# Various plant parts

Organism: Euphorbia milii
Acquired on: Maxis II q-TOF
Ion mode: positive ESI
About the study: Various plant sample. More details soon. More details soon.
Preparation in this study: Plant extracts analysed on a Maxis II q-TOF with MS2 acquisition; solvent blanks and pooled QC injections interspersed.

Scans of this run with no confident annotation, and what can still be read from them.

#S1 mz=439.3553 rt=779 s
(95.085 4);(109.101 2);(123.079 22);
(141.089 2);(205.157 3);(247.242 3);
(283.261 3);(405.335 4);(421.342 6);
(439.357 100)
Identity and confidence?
Tentative composition C30H47O2+.
Peak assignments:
- 439.357: C30H47O2+ precursor
- 421.342: C30H45O+
- 283.261: C18H35O2+
- 247.242: C18H31+
- 205.157: C14H21O+
- 141.089: C8H13O2+
- 123.079: C8H11O+
- 109.101: C8H13+
- 95.085: C7H11+

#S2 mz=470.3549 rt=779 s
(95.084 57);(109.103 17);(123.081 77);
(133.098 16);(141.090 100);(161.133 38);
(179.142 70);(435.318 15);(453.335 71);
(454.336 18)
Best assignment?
Precursor loses H2O + NH3 to 435.318. Low-mass fragments fit 109.103 C8H13+. No formula scored well. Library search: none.

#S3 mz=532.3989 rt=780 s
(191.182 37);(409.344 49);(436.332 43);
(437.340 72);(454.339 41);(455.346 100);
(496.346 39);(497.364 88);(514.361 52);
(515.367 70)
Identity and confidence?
Tentative composition C32H54NO5+.
Peak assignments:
- 515.367: C32H51O5+
- 497.364: C32H49O4+
- 437.340: C30H45O2+
- 409.344: C29H45O+

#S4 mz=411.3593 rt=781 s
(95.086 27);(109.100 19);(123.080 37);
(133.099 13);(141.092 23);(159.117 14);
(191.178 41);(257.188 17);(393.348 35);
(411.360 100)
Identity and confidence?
Tentative composition C29H47O+.
Peak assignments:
- 411.360: C29H47O+ precursor
- 393.348: C29H45+
- 257.188: C18H25O+
- 191.178: C14H23+
- 159.117: C12H15+
- 123.080: C8H11O+
- 109.100: C8H13+
- 95.086: C7H11+

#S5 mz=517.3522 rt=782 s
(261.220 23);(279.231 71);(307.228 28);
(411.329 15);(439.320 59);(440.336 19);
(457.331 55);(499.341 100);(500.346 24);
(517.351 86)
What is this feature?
Ion C31H49O6+, likely [M+H]+ of C31H48O6; structure open.
Peak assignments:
- 517.351: C31H49O6+ precursor
- 499.341: C31H47O5+
- 457.331: C29H45O4+
- 439.320: C29H43O3+
- 411.329: C28H43O2+
- 307.228: C19H31O3+
- 279.231: C18H31O2+
- 261.220: C18H29O+
Candidates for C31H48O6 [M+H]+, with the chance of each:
- CC(=O)OC1CCC2(C)C(=O)C(C3CCC(C(C)CCCC(C)C)C3(C)CC=O)=CC(OC(C)=O)C2C1: 0.26
- none of these: 0.74

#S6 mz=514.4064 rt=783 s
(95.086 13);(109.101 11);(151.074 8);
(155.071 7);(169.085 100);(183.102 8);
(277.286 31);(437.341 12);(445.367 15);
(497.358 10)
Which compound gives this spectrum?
No formula scored well. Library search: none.

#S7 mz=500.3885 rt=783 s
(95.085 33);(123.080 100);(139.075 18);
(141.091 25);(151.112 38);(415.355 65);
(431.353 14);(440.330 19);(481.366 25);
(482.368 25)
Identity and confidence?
No formula scored well. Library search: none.

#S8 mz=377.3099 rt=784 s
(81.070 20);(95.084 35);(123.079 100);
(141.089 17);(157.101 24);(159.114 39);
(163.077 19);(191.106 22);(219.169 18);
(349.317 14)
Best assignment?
Precursor loses CO to 349.317. No formula scored well. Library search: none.

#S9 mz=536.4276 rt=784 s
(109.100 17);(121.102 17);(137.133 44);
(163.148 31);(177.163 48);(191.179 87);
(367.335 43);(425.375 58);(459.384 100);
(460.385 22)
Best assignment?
Low-mass fragments fit 137.133 C10H17+. No formula scored well. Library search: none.

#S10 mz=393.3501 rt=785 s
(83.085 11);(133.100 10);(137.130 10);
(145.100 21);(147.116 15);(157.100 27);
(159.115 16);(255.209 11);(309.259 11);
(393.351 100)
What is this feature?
Tentative composition C29H45+.
Peak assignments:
- 393.351: C29H45+ precursor
- 309.259: C23H33+
- 255.209: C19H27+
- 159.115: C12H15+
- 157.100: C12H13+
- 147.116: C11H15+
- 145.100: C11H13+
- 137.130: C10H17+
- 83.085: C6H11+

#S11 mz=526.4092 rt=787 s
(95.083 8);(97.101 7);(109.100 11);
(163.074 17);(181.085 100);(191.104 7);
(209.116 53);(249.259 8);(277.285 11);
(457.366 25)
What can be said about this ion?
Tentative composition C30H56NO6+.
Peak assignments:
- 277.285: C20H37+
- 249.259: C18H33+
- 209.116: C12H17O3+
- 181.085: C10H13O3+
- 163.074: C10H11O2+
- 109.100: C8H13+
- 97.101: C7H13+

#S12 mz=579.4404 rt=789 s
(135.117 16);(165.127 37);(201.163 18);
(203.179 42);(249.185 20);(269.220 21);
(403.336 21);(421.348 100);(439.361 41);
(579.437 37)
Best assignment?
Low-mass fragments fit 135.117 C10H15+. No formula scored well. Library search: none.

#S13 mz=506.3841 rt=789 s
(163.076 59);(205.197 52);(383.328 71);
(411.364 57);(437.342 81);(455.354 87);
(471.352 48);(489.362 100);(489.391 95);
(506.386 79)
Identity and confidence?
Tentative composition C30H52NO5+.
Peak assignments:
- 506.386: C30H52NO5+ precursor
- 489.362: C30H49O5+
- 411.364: C29H47O+
- 383.328: C27H43O+
- 163.076: C10H11O2+

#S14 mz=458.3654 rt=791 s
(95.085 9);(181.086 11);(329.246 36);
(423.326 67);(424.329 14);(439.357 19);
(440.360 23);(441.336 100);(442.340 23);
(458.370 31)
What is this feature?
Precursor loses NH3 to 441.336, H2O + NH3 to 423.326. Candidate ion formulas, none certain: C29H48NO3+, score 0.71. If C29H48NO3+: peaks explained: 441.336 C29H45O3+, 423.326 C29H43O2+, 329.246 C22H33O2+, 181.086 C10H13O3+, 95.085 C7H11+. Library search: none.

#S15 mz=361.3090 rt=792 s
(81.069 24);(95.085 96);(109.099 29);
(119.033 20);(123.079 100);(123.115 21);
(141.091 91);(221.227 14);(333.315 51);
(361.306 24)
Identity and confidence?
Tentative composition C24H41O2+.
Peak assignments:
- 361.306: C24H41O2+ precursor
- 333.315: C23H41O+
- 221.227: C16H29+
- 141.091: C8H13O2+
- 123.115: C9H15+
- 123.079: C8H11O+
- 109.099: C8H13+
- 95.085: C7H11+
- 81.069: C6H9+
Candidates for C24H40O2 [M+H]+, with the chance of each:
- 5beta-Cholanic acid, CC(CCC(=O)O)C1CCC2C3CCC4CCCCC4(C)C3CCC12C: 0.23
- none of these: 0.77

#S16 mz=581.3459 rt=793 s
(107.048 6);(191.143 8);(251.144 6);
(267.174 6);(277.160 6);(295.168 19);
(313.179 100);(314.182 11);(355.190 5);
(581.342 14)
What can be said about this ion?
Candidate ion formulas, none certain: C33H50NaO7+, score 0.17. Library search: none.

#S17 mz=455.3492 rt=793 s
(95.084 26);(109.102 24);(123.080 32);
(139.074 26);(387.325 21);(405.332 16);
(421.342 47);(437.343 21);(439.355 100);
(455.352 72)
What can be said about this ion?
Tentative composition C30H47O3+.
Peak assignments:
- 455.352: C30H47O3+ precursor
- 437.343: C30H45O2+
- 405.332: C26H45O3+
- 387.325: C26H43O2+
- 139.074: C8H11O2+
- 123.080: C8H11O+
- 109.102: C8H13+
- 95.084: C7H11+

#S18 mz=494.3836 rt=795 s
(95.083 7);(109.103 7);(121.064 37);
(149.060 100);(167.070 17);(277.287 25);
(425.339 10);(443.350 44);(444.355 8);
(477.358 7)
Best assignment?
Tentative composition C29H52NO5+.
Peak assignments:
- 477.358: C29H49O5+
- 277.287: C20H37+
- 167.070: C9H11O3+
- 149.060: C9H9O2+
- 121.064: C8H9O+
- 95.083: C7H11+

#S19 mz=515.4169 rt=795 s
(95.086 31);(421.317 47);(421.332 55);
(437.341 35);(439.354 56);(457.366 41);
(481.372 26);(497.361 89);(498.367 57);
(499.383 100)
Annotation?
Low-mass fragments fit 95.086 C7H11+. No formula scored well. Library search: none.

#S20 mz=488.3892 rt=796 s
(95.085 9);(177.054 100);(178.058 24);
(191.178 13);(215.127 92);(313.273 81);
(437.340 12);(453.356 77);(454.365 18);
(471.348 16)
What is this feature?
Tentative composition C27H54NO6+.
Peak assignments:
- 453.356: C27H49O5+
- 313.273: C19H37O3+
- 215.127: C11H19O4+
- 191.178: C14H23+
- 177.054: C10H9O3+
- 95.085: C7H11+

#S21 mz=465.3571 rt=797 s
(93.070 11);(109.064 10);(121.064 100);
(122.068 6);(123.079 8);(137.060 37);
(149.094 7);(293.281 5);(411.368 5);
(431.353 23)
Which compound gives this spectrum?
Tentative composition C28H49O5+.
Peak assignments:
- 293.281: C20H37O+
- 149.094: C10H13O+
- 137.060: C8H9O2+
- 123.079: C8H11O+
- 121.064: C8H9O+
- 109.064: C7H9O+
- 93.070: C7H9+

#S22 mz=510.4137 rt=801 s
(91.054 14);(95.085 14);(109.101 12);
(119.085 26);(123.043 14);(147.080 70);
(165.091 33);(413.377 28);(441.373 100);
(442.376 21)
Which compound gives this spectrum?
Tentative composition C30H56NO5+. This ion alone may not settle the call.
Peak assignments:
- 413.377: C29H49O+
- 165.091: C10H13O2+
- 147.080: C10H11O+
- 123.043: C7H7O2+
- 119.085: C9H11+
- 109.101: C8H13+
- 95.085: C7H11+
- 91.054: C7H7+

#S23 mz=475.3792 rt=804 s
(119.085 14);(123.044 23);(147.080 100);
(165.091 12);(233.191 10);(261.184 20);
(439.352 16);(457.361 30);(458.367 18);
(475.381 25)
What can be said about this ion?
Tentative composition C30H51O4+. This ion alone may not settle the call.
Peak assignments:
- 475.381: C30H51O4+ precursor
- 457.361: C30H49O3+
- 439.352: C30H47O2+
- 261.184: C17H25O2+
- 233.191: C16H25O+
- 165.091: C10H13O2+
- 147.080: C10H11O+
- 123.044: C7H7O2+
- 119.085: C9H11+

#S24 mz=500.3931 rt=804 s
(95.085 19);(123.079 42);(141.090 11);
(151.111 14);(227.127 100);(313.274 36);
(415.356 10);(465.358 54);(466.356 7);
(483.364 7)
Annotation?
Ion C28H54NO6+, likely [M+NH4]+ of C28H50O6; structure open. Class: Glycerolipids. This scan alone may not settle the call.
Peak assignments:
- 483.364: C28H51O6+
- 466.356: C27H48NO5+
- 465.358: C28H49O5+
- 313.274: C19H37O3+
- 227.127: C12H19O4+
- 151.111: C10H15O+
- 141.090: C8H13O2+
- 123.079: C8H11O+
- 95.085: C7H11+

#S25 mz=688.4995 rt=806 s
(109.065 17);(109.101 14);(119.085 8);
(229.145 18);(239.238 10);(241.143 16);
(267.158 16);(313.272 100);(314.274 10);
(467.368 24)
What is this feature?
Ion C37H70NO10+, likely [M+NH4]+ of C37H66O10; structure open.
Peak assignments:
- 467.368: C28H51O5+
- 313.272: C19H37O3+
- 267.158: C15H23O4+
- 241.143: C13H21O4+
- 239.238: C16H31O+
- 229.145: C12H21O4+
- 119.085: C9H11+
- 109.101: C8H13+
- 109.065: C7H9O+

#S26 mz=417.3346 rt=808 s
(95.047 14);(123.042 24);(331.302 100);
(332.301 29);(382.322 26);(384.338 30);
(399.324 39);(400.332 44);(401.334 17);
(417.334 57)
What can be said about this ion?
Tentative composition C27H45O3+.
Peak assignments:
- 417.334: C27H45O3+ precursor
- 399.324: C27H43O2+
- 331.302: C23H39O+
Candidates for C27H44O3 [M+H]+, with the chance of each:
- Secalciferol, C=C1CCC(O)CC1=CC=C1CCCC2(C)C1CCC2C(C)CCC(O)C(C)(C)O: 0.17
- Tacalcitol, C=C1C(=CC=C2CCCC3(C)C2CCC3C(C)CCC(O)C(C)C)CC(O)CC1O: 0.07
- Paricalcitol, CC(C=CC(C)C(C)(C)O)C1CCC2C(=CC=C3CC(O)CC(O)C3)CCCC21C: 0.03
- none of these: 0.73

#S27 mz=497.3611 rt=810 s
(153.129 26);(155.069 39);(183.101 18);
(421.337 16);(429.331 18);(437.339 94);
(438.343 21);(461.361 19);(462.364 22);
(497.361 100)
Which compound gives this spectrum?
Ion C30H50NaO4+, likely [M+Na]+ of C30H50O4; structure open. This ion alone may not settle the call.

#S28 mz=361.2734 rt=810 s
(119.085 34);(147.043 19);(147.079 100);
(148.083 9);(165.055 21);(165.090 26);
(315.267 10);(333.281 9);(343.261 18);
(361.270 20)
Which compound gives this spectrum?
Tentative composition C23H37O3+.
Peak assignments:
- 361.270: C23H37O3+ precursor
- 343.261: C23H35O2+
- 333.281: C22H37O2+
- 315.267: C22H35O+
- 165.090: C10H13O2+
- 165.055: C9H9O3+
- 147.079: C10H11O+
- 147.043: C9H7O2+
- 119.085: C9H11+

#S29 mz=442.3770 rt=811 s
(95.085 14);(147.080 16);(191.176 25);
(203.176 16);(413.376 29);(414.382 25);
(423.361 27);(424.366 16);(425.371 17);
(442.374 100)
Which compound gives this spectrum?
Composition C30H49O2+; not identified further. The selected precursor is its M+1 isotope peak.

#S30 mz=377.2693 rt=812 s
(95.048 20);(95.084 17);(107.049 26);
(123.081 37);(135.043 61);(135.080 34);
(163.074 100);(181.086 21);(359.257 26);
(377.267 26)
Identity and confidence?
Tentative composition C23H37O4+.
Peak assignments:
- 377.267: C23H37O4+ precursor
- 359.257: C23H35O3+
- 181.086: C10H13O3+
- 163.074: C10H11O2+
- 135.080: C9H11O+
- 135.043: C8H7O2+
- 123.081: C8H11O+
- 107.049: C7H7O+
- 95.084: C7H11+
- 95.048: C6H7O+

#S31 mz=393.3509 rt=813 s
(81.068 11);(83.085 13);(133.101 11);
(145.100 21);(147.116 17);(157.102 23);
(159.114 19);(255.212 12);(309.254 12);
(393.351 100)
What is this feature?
Tentative composition C29H45+.
Peak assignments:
- 393.351: C29H45+ precursor
- 309.254: C23H33+
- 255.212: C19H27+
- 157.102: C12H13+
- 147.116: C11H15+
- 145.100: C11H13+
- 83.085: C6H11+
- 81.068: C6H9+

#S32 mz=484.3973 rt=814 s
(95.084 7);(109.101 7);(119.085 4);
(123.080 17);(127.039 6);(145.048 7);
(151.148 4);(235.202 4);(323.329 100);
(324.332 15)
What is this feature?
Candidate ion formulas, none certain: C28H54NO5+, score 0.58. If C28H54NO5+: main product ions: 323.329 C22H43O+, 151.148 C11H19+, 145.048 C6H9O4+, 127.039 C6H7O3+, 123.080 C8H11O+, 119.085 C9H11+, 109.101 C8H13+, 95.084 C7H11+. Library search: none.

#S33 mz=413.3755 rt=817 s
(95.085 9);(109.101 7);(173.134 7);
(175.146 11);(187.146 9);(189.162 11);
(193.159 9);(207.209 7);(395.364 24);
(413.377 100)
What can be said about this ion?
Precursor loses H2O to 395.364. Candidate ion formulas, none certain: C29H49O+, score 0.72; C24H49N2O3+, score 0.27. If C29H49O+: assigned ions: 395.364 C29H47+, 207.209 C15H27+, 193.159 C13H21O+, 189.162 C14H21+, 187.146 C14H19+, 175.146 C13H19+, 173.134 C13H17+, 109.101 C8H13+, 95.085 C7H11+. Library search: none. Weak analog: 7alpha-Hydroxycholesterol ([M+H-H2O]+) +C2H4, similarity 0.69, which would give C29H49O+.

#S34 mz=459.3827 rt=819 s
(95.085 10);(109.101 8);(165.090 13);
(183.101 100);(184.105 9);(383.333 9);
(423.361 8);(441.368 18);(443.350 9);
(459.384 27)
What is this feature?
Tentative composition C30H51O3+.
Peak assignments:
- 459.384: C30H51O3+ precursor
- 443.350: C29H47O3+
- 441.368: C30H49O2+
- 423.361: C30H47O+
- 383.333: C27H43O+
- 183.101: C10H15O3+
- 165.090: C10H13O2+
- 109.101: C8H13+
- 95.085: C7H11+
